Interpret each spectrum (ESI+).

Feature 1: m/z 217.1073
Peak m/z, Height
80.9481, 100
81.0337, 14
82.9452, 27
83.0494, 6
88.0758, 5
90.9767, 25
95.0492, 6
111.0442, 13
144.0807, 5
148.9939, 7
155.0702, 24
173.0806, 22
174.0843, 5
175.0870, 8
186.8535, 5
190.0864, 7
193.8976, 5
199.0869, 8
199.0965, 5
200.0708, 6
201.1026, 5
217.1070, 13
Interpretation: Tentative composition C10H17O5+. This spectrum alone may not be enough to confirm it. Some main peaks are unassigned, so the spectrum may be mixed. Retention time: 4.7 min.

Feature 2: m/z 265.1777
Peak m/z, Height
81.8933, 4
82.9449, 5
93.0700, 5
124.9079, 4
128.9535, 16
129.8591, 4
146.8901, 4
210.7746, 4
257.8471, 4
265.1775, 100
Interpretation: The ion is C14H26NaO3+. Another ion of the same compound would help confirm this. Retention time: 4.7 min.

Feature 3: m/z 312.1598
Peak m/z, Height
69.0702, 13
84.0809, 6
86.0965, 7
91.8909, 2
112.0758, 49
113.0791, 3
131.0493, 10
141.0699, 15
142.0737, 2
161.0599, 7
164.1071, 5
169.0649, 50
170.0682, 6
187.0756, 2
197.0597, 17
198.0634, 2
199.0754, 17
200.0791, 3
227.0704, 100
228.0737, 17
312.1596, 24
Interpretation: Likely Piperettine, O=C(C=CC=CC=Cc1ccc2c(c1)OCO2)N1CCCCC1 (C19H21NO3, [M+H]+). Retention time: 4.8 min.
Possible structures for C19H21NO3 [M+H]+ (probability): Piperettine, O=C(C=CC=CC=Cc1ccc2c(c1)OCO2)N1CCCCC1, p=72%; something else, p=28%
Peaks: 69.0702 = C5H9+; 84.0809 = C5H10N+ tetrahydropyridinium (piperidine type); 86.0965 = C5H12N+; 112.0758 = C6H10NO+; 131.0493 = C9H7O+; 141.0699 = C11H9+; 161.0599 = C10H9O2+; 164.1071 = C10H14NO+; 169.0649 = C12H9O+; 197.0597 = C13H9O2+; 199.0754 = C13H11O2+; 227.0704 = C14H11O3+ (loss of C5H11N); 312.1596 = C19H22NO3+ precursor

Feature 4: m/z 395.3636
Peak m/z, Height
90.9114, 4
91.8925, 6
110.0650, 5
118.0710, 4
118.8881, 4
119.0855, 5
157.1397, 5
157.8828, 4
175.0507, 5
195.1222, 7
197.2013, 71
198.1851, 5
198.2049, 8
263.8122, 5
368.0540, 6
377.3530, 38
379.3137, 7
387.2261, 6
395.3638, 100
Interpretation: Tentative composition C24H47N2O2+. Retention time: 4.8 min.
Peaks: 119.0855 = C9H11+; 197.2013 = C12H25N2+; 198.1851 = C12H24NO+; 377.3530 = C24H45N2O+ (loss of H2O); 395.3638 = C24H47N2O2+ precursor

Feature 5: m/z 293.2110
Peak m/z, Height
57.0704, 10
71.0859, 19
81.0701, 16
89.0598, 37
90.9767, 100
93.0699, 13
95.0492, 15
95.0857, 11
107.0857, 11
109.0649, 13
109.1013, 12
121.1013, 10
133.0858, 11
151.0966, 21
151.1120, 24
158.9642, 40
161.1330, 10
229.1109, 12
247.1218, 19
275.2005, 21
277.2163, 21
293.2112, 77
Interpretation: The ion is C18H29O3+. This scan alone may not settle the call. Retention time: 4.9 min.
Peaks: 57.0704 = C4H9+; 71.0859 = C5H11+; 81.0701 = C6H9+; 93.0699 = C7H9+; 95.0492 = C6H7O+; 95.0857 = C7H11+; 107.0857 = C8H11+; 109.0649 = C7H9O+; 109.1013 = C8H13+; 121.1013 = C9H13+; 151.1120 = C10H15O+; 161.1330 = C12H17+; 275.2005 = C18H27O2+ (loss of H2O); 293.2112 = C18H29O3+ precursor

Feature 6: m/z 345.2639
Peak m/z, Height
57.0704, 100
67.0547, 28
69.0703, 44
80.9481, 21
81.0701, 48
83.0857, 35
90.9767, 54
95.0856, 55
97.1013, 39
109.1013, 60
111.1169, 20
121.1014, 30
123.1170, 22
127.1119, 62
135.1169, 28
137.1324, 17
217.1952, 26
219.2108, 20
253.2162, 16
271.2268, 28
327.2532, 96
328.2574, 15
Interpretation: C19H37O5+; most likely C19H36O5 as [M+H]+. No structure assigned. Retention time: 4.9 min.
Peaks: 57.0704 = C4H9+; 67.0547 = C5H7+; 69.0703 = C5H9+; 81.0701 = C6H9+; 83.0857 = C6H11+; 95.0856 = C7H11+; 97.1013 = C7H13+; 109.1013 = C8H13+; 111.1169 = C8H15+; 121.1014 = C9H13+; 123.1170 = C9H15+; 127.1119 = C8H15O+; 135.1169 = C10H15+; 137.1324 = C10H17+; 217.1952 = C16H25+; 219.2108 = C16H27+; 253.2162 = C16H29O2+ (loss of C3H8O3); 271.2268 = C16H31O3+ (loss of C3H6O2); 327.2532 = C19H35O4+ (loss of H2O)

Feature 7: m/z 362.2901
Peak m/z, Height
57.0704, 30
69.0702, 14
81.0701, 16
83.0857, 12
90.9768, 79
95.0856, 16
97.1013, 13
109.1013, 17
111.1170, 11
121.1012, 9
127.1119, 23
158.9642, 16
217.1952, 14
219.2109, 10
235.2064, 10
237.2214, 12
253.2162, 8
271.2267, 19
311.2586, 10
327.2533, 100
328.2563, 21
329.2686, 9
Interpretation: C19H40NO5+; most likely C19H36O5 as [M+NH4]+. No structure assigned. This scan alone may not settle the call. Retention time: 5.0 min.
Peaks: 57.0704 = C4H9+; 69.0702 = C5H9+; 81.0701 = C6H9+; 83.0857 = C6H11+; 95.0856 = C7H11+; 97.1013 = C7H13+; 109.1013 = C8H13+; 111.1170 = C8H15+; 121.1012 = C9H13+; 127.1119 = C8H15O+; 217.1952 = C16H25+; 219.2109 = C16H27+; 235.2064 = C16H27O+; 237.2214 = C16H29O+; 253.2162 = C16H29O2+; 271.2267 = C16H31O3+ (loss of C3H9NO2); 327.2533 = C19H35O4+ (loss of H2O + NH3)

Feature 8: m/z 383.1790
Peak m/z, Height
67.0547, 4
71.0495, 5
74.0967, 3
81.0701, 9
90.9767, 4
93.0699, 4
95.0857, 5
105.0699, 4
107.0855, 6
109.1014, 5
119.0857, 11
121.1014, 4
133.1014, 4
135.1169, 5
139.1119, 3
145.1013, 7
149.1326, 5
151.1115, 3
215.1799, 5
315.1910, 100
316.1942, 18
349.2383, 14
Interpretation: By mass alone: 145.1013 C11H13+, 135.1169 C10H15+, 119.0857 C9H11+, 107.0855 C8H11+, 95.0857 C7H11+, 81.0701 C6H9+. Retention time: 5.0 min.

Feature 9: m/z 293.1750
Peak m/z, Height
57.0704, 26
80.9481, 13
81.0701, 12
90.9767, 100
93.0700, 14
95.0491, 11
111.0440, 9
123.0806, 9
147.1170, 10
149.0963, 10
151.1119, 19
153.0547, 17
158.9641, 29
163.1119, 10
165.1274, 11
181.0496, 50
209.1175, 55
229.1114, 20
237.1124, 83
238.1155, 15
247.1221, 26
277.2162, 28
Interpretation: Tentative composition C17H25O4+. Retention time: 5.0 min.
Peaks: 57.0704 = C4H9+; 81.0701 = C6H9+; 93.0700 = C7H9+; 95.0491 = C6H7O+; 111.0440 = C6H7O2+; 123.0806 = C8H11O+; 147.1170 = C11H15+; 149.0963 = C10H13O+; 151.1119 = C10H15O+; 153.0547 = C8H9O3+; 163.1119 = C11H15O+; 165.1274 = C11H17O+; 181.0496 = C9H9O4+; 209.1175 = C12H17O3+ (loss of C5H8O); 237.1124 = C13H17O4+ (loss of C4H8)

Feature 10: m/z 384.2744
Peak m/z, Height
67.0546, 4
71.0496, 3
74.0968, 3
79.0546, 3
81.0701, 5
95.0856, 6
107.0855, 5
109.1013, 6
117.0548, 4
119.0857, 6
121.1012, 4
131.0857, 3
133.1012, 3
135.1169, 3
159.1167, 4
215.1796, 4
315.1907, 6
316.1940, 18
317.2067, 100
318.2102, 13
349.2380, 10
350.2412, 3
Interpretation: Tentative composition C21H38NO5+. Some main peaks are unassigned, so the spectrum may be mixed. Retention time: 5.0 min.

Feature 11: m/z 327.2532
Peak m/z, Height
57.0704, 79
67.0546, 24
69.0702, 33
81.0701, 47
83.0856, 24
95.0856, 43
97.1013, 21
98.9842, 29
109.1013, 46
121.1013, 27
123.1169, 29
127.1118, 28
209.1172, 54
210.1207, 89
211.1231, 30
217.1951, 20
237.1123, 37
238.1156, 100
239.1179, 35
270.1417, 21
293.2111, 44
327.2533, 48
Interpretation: Tentative composition C19H35O4+. Retention time: 5.0 min.
Peaks: 57.0704 = C4H9+; 67.0546 = C5H7+; 69.0702 = C5H9+; 81.0701 = C6H9+; 83.0856 = C6H11+; 95.0856 = C7H11+; 97.1013 = C7H13+; 109.1013 = C8H13+; 121.1013 = C9H13+; 123.1169 = C9H15+; 127.1118 = C8H15O+; 217.1951 = C16H25+; 293.2111 = C18H29O3+ (loss of CH6O); 327.2533 = C19H35O4+ precursor

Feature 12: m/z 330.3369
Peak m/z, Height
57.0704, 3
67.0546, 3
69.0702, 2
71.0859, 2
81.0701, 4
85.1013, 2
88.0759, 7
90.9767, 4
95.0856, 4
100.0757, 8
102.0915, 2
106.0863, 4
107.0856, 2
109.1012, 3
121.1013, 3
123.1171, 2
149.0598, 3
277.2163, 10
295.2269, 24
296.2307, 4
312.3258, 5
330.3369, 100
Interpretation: The ion is C20H44NO2+. Retention time: 5.0 min.

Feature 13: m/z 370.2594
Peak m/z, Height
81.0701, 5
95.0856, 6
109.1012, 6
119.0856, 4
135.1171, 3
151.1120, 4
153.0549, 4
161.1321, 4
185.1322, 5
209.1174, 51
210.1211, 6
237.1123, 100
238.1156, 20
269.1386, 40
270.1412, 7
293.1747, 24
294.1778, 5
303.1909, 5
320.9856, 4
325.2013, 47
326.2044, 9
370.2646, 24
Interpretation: Tentative composition C20H36NO5+. Retention time: 5.0 min.
Peaks: 81.0701 = C6H9+; 95.0856 = C7H11+; 109.1012 = C8H13+; 151.1120 = C10H15O+; 161.1321 = C12H17+; 185.1322 = C14H17+; 209.1174 = C12H17O3+; 269.1386 = C14H21O5+; 293.1747 = C17H25O4+ (loss of C3H11NO); 325.2013 = C18H29O5+ (loss of C2H7N)

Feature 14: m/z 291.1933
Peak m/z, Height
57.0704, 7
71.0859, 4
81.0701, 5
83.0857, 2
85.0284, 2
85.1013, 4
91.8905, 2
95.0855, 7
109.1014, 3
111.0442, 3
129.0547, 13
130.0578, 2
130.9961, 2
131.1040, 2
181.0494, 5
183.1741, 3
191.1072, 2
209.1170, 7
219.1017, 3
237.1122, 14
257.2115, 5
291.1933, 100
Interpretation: C16H28NaO3+; most likely C16H28O3 as [M+Na]+. No structure assigned. Another ion of the same compound would help confirm this. Retention time: 5.0 min.
Peaks: 57.0704 = C4H9+; 71.0859 = C5H11+; 81.0701 = C6H9+; 83.0857 = C6H11+; 85.0284 = C4H5O2+; 85.1013 = C6H13+; 95.0855 = C7H11+; 109.1014 = C8H13+; 111.0442 = C6H7O2+; 129.0547 = C6H9O3+; 183.1741 = C12H23O+; 291.1933 = C16H28NaO3+ precursor

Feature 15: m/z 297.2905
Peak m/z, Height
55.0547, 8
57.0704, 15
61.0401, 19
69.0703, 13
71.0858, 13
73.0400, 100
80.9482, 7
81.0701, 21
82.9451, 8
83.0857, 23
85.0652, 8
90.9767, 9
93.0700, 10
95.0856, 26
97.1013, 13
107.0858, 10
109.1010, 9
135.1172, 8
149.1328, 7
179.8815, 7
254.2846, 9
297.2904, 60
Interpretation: C18H37N2O+; most likely C18H36N2O as [M+H]+. No structure assigned. Retention time: 5.0 min.
Possible structures for C18H36N2O [M+H]+ (probability): [(Z)-heptadec-8-enyl]urea, CCCCCCCCC=CCCCCCCCNC(N)=O, p=26%; something else, p=74%
Peaks: 55.0547 = C4H7+; 57.0704 = C4H9+; 69.0703 = C5H9+; 71.0858 = C5H11+; 73.0400 = C2H5N2O+; 81.0701 = C6H9+; 83.0857 = C6H11+; 85.0652 = C5H9O+; 93.0700 = C7H9+; 95.0856 = C7H11+; 97.1013 = C7H13+; 107.0858 = C8H11+; 109.1010 = C8H13+; 135.1172 = C10H15+; 149.1328 = C11H17+; 254.2846 = C17H36N+ (loss of HNCO); 297.2904 = C18H37N2O+ precursor

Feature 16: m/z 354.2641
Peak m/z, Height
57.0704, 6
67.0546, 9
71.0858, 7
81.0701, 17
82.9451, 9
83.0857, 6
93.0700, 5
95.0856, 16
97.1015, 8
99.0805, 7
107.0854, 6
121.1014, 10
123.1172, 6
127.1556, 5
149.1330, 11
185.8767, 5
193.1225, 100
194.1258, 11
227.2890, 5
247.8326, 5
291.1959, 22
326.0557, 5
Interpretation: C20H36NO4+; most likely C20H32O4 as [M+NH4]+. No structure assigned. Retention time: 5.1 min.
Peaks: 57.0704 = C4H9+; 67.0546 = C5H7+; 71.0858 = C5H11+; 81.0701 = C6H9+; 83.0857 = C6H11+; 93.0700 = C7H9+; 95.0856 = C7H11+; 97.1015 = C7H13+; 99.0805 = C6H11O+; 107.0854 = C8H11+; 121.1014 = C9H13+; 123.1172 = C9H15+; 149.1330 = C11H17+; 193.1225 = C12H17O2+; 291.1959 = C18H27O3+ (loss of C2H9NO)

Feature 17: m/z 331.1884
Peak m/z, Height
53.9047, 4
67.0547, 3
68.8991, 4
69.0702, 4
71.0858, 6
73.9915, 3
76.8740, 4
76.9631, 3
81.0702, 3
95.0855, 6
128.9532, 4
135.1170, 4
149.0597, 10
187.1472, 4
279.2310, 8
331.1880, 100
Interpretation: C18H28NaO4+; most likely C18H28O4 as [M+Na]+. No structure assigned. Another ion of the same compound would help confirm this. Retention time: 5.1 min.
Peaks: 67.0547 = C5H7+; 69.0702 = C5H9+; 71.0858 = C5H11+; 81.0702 = C6H9+; 95.0855 = C7H11+; 135.1170 = C10H15+; 149.0597 = C9H9O2+; 331.1880 = C18H28NaO4+ precursor

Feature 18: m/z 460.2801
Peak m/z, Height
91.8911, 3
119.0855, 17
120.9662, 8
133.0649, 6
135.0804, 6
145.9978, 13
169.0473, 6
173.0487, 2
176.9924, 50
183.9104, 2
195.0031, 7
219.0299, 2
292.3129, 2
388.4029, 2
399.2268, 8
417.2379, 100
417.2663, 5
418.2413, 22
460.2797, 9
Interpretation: Tentatively the lipid LPE O-16:1 (C21H44NO6P, [M+Na]+). Retention time: 5.2 min.
Peaks: 119.0855 = C9H11+; 133.0649 = C9H9O+; 135.0804 = C9H11O+; 145.9978 = C2H6NNaO3P+; 176.9924 = C3H7NaO5P+; 195.0031 = C3H9NaO6P+; 399.2268 = C19H37NaO5P+ (loss of C2H7NO); 417.2379 = C19H39NaO6P+ (loss of C2H5N); 460.2797 = C21H44NNaO6P+ precursor

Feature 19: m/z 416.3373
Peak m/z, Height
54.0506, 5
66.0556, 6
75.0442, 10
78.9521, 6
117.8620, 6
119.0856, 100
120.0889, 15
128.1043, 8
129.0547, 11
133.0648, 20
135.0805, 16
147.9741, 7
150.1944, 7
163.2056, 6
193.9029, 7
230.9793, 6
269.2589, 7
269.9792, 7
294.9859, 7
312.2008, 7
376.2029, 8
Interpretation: By mass alone: 135.0805 C9H11O+, 129.0547 C6H9O3+, 119.0856 C9H11+, 75.0442 C3H7O2+. Formula candidates: C23H46NO5+ (38% of fragment height). Retention time: 5.2 min.

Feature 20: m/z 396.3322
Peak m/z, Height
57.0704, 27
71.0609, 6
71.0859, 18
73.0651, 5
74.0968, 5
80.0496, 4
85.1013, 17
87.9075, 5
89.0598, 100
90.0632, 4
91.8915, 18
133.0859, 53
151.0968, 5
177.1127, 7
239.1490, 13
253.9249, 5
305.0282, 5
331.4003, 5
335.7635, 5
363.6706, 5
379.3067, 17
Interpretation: Tentatively 2-[2-[2-[2-(2-decoxyethoxy)ethoxy]ethoxy]ethoxy]ethanol, CCCCCCCCCCOCCOCCOCCOCCOCCO or a related isomer (C20H42O6, [M+NH4]+). Class: Organooxygen compounds. Retention time: 5.2 min.
Possible structures for C20H42O6 [M+NH4]+ (probability): 2-[2-[2-[2-(2-decoxyethoxy)ethoxy]ethoxy]ethoxy]ethanol, CCCCCCCCCCOCCOCCOCCOCCOCCO, p=50%; CCCCC(C)CCCCOCCOCCOCCOCCOCCO, p=6%; CCCCCCC(C)CCOCCOCCOCCOCCOCCO, p=5%; CC(C)CCCCCCCOCCOCCOCCOCCOCCO, p=4%; CCCCCC(C)CCCOCCOCCOCCOCCOCCO, p=4%; something else, p=31%
Peaks: 57.0704 = C4H9+; 71.0859 = C5H11+; 73.0651 = C4H9O+; 85.1013 = C6H13+; 89.0598 = C4H9O2+; 133.0859 = C6H13O3+; 151.0968 = C6H15O4+; 177.1127 = C8H17O4+; 239.1490 = C10H23O6+; 379.3067 = C20H43O6+ (loss of NH3)

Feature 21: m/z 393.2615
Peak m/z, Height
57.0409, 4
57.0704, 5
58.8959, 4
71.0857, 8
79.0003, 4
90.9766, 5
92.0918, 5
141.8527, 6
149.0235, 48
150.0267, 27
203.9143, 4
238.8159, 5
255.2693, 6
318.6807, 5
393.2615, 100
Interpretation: The ion is C21H38NaO5+. Another ion of the same compound would help confirm this. Retention time: 5.2 min.

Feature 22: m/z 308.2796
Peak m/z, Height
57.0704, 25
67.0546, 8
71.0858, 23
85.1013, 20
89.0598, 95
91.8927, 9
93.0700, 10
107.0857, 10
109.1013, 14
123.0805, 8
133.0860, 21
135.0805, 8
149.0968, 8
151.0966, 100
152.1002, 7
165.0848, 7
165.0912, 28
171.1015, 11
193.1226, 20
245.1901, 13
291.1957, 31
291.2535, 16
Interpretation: C16H38NO4+; most likely C16H34O4 as [M+NH4]+. No structure assigned. This scan alone may not settle the call. Retention time: 5.2 min.
Possible structures for C16H34O4 [M+NH4]+ (probability): 2-[2-(2-decoxyethoxy)ethoxy]ethanol, CCCCCCCCCCOCCOCCOCCO, p=35%; 2-[2-(2-decan-2-yloxyethoxy)ethoxy]ethanol, CCCCCCCCC(C)OCCOCCOCCO, p=16%; something else, p=49%
Peaks: 57.0704 = C4H9+; 67.0546 = C5H7+; 71.0858 = C5H11+; 85.1013 = C6H13+; 93.0700 = C7H9+; 107.0857 = C8H11+; 109.1013 = C8H13+; 123.0805 = C8H11O+; 151.0966 = C6H15O4+; 291.2535 = C16H35O4+ (loss of NH3)

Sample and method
Sample origin: Homo sapiens
MS platform: Q Exactive
Run details: material: human milk
